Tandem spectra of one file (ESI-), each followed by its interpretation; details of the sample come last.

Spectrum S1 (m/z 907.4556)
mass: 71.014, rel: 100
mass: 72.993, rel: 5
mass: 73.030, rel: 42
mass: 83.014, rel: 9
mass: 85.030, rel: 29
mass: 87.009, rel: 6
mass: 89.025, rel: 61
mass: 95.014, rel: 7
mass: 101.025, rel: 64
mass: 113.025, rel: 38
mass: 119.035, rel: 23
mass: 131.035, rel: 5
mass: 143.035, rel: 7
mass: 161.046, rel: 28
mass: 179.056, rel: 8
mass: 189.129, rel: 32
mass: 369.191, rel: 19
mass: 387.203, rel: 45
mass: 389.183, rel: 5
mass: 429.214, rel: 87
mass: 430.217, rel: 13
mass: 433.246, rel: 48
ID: Small ions: 161.046 C6H9O5-, 143.035 C6H7O4-, 131.035 C5H7O4-, 113.025 C5H5O3-, 101.025 C4H5O3-, 95.014 C5H3O2-, 89.025 C3H5O3-, 87.009 C3H3O3-, 85.030 C4H5O2-, 83.014 C4H3O2-, 73.030 C3H5O2-, 71.014 C3H3O2-. Often a marker: 161.046 (hexose fragment), 113.025 (hexuronic acid or hexose fragment), 89.025 (lactate); isomers are possible. Formula: undetermined. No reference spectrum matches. Collision energy 27.5.

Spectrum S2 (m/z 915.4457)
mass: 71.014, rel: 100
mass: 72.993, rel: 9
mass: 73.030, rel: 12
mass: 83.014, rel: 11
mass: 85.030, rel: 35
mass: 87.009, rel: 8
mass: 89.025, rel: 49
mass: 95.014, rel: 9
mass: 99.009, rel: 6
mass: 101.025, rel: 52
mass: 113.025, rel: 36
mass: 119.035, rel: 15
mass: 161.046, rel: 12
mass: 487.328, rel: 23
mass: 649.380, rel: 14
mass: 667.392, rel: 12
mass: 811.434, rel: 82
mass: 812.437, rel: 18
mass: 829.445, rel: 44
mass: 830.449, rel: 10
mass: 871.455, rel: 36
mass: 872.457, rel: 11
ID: Small ions: 119.035 C4H7O4-, 113.025 C5H5O3-, 101.025 C4H5O3-, 99.009 C4H3O3-, 95.014 C5H3O2-, 89.025 C3H5O3-, 87.009 C3H3O3-, 85.030 C4H5O2-, 83.014 C4H3O2-, 73.030 C3H5O2-, 72.993 C2HO3-, 71.014 C3H3O2-. Often a marker: 113.025 (hexuronic acid or hexose fragment), 89.025 (lactate); isomers are possible. Formula: undetermined. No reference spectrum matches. Collision energy 27.5.

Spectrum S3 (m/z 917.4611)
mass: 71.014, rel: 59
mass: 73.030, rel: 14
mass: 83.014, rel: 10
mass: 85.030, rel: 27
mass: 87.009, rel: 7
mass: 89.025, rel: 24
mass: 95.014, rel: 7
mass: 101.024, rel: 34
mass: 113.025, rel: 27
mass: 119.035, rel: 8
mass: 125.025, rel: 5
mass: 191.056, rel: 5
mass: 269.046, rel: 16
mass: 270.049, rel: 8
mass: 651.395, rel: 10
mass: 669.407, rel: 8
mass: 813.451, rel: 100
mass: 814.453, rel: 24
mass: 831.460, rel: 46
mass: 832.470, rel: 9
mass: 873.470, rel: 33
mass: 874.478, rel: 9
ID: Losses from the precursor: C3H2O3 to 831.460. Small ions: 125.025 C6H5O3-, 119.035 C4H7O4-, 113.025 C5H5O3-, 101.024 C4H5O3-, 95.014 C5H3O2-, 89.025 C3H5O3-, 87.009 C3H3O3-, 85.030 C4H5O2-, 83.014 C4H3O2-, 73.030 C3H5O2-, 71.014 C3H3O2-. Often a marker: 113.025 (hexuronic acid or hexose fragment), 89.025 (lactate); isomers are possible. Formula: undetermined. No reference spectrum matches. Collision energy 27.5.

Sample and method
Study organism: Platycodon grandiflorus
Acquired on: Q Exactive
Project: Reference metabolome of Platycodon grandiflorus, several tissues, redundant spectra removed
